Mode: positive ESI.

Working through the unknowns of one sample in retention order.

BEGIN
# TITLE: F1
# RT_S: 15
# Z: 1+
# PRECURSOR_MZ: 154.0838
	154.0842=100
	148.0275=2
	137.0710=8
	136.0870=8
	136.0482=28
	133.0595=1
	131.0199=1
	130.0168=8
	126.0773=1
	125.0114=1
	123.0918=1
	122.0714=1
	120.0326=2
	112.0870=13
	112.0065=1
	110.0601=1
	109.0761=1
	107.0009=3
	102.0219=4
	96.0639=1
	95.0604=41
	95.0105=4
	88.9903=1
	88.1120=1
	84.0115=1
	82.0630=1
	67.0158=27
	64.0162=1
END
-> The ion is C6H13NNaO2+. This ion alone may not settle the call.

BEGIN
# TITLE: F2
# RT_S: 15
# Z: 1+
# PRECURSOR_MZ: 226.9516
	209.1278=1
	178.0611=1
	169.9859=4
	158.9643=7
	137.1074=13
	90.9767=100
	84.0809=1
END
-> Likely salt cluster ion: C3HO4F3Na3+.

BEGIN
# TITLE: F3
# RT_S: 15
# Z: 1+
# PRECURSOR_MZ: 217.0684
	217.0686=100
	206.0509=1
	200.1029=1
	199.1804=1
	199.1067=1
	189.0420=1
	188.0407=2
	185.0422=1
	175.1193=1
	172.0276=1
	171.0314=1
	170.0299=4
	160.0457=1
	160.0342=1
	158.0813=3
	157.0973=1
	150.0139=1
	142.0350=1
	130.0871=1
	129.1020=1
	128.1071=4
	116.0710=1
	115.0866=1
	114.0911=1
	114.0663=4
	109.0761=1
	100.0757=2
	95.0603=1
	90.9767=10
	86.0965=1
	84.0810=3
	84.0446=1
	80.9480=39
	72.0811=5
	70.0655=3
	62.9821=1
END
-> Best ion formula, uncertain: C7H14NaO6+. This spectrum alone may not be enough to confirm it.

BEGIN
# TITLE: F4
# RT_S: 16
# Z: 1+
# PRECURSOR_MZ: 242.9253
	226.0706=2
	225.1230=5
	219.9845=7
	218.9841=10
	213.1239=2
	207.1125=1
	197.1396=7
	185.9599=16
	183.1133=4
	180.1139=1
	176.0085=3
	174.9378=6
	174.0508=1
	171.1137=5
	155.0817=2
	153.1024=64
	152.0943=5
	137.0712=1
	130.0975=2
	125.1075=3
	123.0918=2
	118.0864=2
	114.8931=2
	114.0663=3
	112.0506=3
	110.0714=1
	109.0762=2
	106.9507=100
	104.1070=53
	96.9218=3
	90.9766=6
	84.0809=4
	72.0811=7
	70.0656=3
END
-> No annotation.

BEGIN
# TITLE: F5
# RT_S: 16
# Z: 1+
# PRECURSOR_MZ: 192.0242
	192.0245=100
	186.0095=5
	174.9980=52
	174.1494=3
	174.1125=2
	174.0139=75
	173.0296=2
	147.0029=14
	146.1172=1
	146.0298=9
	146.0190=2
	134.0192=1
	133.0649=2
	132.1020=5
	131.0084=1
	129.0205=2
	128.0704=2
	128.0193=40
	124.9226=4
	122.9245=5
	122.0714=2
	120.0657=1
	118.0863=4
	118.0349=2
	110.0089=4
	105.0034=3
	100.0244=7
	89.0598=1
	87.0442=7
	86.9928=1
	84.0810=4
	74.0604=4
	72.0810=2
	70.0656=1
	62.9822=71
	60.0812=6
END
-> Neutral losses: NH3 to 174.9980, H2O to 174.0139, CH3NO to 147.0029, C5H7NO3 to 62.9822.

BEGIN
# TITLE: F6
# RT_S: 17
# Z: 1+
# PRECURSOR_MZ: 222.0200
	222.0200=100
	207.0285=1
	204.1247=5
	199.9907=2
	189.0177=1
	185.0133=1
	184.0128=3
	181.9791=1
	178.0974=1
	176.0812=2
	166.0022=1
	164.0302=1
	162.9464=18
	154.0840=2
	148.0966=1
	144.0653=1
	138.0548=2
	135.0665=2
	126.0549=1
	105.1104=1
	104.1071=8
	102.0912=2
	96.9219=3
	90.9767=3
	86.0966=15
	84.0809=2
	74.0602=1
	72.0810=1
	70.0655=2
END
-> Best ion formula, uncertain: C5H13KNO4S+. This spectrum alone may not be enough to confirm it.
Peak formulas, by exact mass: 70.0655 = C4H8N+; 72.0810 = C4H10N+; 74.0602 = C3H8NO+; 84.0809 = C5H10N+; 86.0966 = C5H12N+; 102.0912 = C5H12NO+; 162.9464 = C2H4KO4S+ (loss of C3H9N); 222.0200 = C5H13KNO4S+ (precursor)
Chance of each structure for C5H13NO4S [M+K]+: choline sulfate, C[N+](C)(C)CCOS(=O)(=O)[O-] 0.39; not listed 0.61

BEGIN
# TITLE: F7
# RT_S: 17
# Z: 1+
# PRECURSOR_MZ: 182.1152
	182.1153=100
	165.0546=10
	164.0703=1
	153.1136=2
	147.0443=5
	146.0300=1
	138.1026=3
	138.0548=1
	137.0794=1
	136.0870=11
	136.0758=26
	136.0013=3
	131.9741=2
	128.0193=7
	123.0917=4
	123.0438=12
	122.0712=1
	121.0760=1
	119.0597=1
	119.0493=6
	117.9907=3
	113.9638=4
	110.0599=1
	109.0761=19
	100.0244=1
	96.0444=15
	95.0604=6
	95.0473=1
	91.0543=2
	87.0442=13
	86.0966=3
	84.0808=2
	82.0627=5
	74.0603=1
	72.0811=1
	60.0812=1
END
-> Best ion formula, uncertain: C8H17NNaO2+. This scan alone may not settle the call.

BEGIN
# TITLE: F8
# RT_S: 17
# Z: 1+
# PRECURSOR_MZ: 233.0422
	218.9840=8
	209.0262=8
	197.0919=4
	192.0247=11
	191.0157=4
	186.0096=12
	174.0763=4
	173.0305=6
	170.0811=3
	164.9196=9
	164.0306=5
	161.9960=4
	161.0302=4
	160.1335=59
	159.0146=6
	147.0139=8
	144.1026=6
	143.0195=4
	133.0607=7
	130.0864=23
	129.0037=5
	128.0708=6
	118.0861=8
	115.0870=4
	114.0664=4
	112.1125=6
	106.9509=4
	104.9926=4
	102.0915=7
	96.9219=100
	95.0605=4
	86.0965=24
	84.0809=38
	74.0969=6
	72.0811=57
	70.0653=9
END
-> Fragments with one fitting formula: 128.0708 C6H10NO2+, 84.0809 C5H10N+, 72.0811 C4H10N+, 70.0653 C4H8N+. Often a marker: 84.0809 (lysine or pipecolate immonium); isomers are possible.
